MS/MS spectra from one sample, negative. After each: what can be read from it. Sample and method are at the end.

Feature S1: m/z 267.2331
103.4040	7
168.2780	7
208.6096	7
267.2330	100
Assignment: Ion formula probably C17H31O2-. This scan alone may not settle the call. It comes off at 2.6 min. Energy setting: 77.

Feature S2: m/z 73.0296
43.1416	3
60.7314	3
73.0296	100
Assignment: Composition C3H5O2-; not identified further. This scan alone may not settle the call. It comes off at 2.6 min. Energy setting: 77.

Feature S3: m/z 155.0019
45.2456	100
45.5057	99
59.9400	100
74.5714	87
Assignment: Ion formula probably C3H7O5S-. This scan alone may not settle the call. Some main peaks are unassigned, so the spectrum may be mixed. It comes off at 2.6 min. Energy setting: 77.

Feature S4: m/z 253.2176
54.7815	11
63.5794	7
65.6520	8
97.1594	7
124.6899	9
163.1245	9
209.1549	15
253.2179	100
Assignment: Composition C16H29O2-; not identified further. This scan alone may not settle the call. It comes off at 2.6 min. Energy setting: 77.

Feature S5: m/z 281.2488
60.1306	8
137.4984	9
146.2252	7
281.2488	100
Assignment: Composition C18H33O2-; not identified further. This scan alone may not settle the call. It comes off at 2.6 min. Energy setting: 77.

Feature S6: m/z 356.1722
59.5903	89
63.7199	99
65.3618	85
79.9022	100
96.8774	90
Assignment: Ion formula probably C17H26NO7-. This scan alone may not settle the call. Some main peaks are unassigned, so the spectrum may be mixed. It comes off at 2.6 min. Energy setting: 77.

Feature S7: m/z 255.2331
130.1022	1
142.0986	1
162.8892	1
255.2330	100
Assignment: Composition C16H31O2-; not identified further. Possibly formed in the source. It comes off at 2.6 min. Energy setting: 77.

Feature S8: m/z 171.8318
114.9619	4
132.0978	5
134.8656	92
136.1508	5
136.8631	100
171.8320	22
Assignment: Reads as inorganic or metal-containing ion. This scan alone may not settle the call. It comes off at 2.6 min. Energy setting: 77.

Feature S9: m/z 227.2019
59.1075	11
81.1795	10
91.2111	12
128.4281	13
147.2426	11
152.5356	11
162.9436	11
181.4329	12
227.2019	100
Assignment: Composition C14H27O2-; not identified further. This scan alone may not settle the call. It comes off at 2.6 min. Energy setting: 77.

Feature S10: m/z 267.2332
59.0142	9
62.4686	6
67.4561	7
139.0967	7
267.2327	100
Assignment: Ion formula probably C17H31O2-. This scan alone may not settle the call. It comes off at 2.6 min. Energy setting: 77.

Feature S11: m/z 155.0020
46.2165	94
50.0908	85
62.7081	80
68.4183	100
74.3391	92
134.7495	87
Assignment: Ion formula probably C3H7O5S-. This scan alone may not settle the call. Some main peaks are unassigned, so the spectrum may be mixed. It comes off at 2.6 min. Energy setting: 77.

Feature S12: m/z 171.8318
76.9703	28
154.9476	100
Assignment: Reads as inorganic or metal-containing ion. This scan alone may not settle the call. It comes off at 2.6 min. Energy setting: 77.

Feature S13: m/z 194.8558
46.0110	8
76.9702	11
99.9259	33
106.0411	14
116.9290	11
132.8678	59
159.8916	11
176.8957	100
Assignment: Reads as inorganic or metal-containing ion. The spectrum may be mixed. It comes off at 2.7 min. Energy setting: 77.

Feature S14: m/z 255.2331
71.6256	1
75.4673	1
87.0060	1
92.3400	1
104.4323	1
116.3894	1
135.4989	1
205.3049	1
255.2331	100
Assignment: Composition C16H31O2-; not identified further. This scan alone may not settle the call. It comes off at 2.7 min. Energy setting: 77.

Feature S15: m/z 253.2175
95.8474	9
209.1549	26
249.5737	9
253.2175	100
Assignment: Ion C16H29O2-, likely [M-H]- of C16H30O2; structure open. This scan alone may not settle the call. It comes off at 2.7 min. Energy setting: 77.
Fragment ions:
  209.1549: C13H21O2- loss of C3H8
  253.2175: C16H29O2- (precursor)

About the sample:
Organism or sample type: Escherichia coli
MS platform: Thermo Orbitrap Exploris 240
Sample metadata: time: 4 h; strain: clinical isolate; material: bacterial cell pellet; treatment: untreated growth control
Dataset: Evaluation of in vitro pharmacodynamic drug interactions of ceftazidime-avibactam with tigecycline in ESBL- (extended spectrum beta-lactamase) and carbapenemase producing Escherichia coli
